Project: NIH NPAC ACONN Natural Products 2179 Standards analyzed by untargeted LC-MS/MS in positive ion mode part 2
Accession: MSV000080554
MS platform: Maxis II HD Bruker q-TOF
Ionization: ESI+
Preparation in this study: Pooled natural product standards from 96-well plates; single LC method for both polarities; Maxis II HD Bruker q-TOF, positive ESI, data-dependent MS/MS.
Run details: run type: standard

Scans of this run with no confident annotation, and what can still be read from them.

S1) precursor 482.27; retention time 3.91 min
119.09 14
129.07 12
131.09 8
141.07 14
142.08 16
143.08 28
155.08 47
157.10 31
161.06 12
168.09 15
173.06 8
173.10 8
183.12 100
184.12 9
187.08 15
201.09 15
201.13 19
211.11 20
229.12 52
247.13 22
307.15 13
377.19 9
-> Best ion formula, uncertain: C25H40NO8+. Another ion of the same compound would help confirm this. (p = 0.78)

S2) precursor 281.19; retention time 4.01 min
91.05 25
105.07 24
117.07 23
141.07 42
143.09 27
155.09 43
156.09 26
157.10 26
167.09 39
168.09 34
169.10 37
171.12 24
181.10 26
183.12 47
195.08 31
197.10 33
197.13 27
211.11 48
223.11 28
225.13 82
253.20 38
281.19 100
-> Best ion formula, uncertain: C20H25O+. Another ion of the same compound would help confirm this. (p = 0.65)

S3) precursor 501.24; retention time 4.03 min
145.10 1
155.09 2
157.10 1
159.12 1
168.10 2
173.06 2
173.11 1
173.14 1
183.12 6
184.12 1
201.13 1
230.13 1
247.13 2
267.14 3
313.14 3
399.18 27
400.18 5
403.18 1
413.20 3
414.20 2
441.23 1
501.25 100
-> Best ion formula, uncertain: C26H38NaO8+. (p = 0.84)

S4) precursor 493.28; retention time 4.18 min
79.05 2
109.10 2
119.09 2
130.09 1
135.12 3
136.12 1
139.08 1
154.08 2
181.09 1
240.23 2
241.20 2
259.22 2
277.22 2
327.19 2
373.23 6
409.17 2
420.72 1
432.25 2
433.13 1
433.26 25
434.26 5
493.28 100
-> Best ion formula, uncertain: C25H42NaO8+. (p = 0.58)

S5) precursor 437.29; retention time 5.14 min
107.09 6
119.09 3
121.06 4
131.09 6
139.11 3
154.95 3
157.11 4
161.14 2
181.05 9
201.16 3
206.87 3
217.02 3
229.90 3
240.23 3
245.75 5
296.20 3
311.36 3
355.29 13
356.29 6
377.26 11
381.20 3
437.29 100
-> Best ion formula, uncertain: C23H42NaO6+.
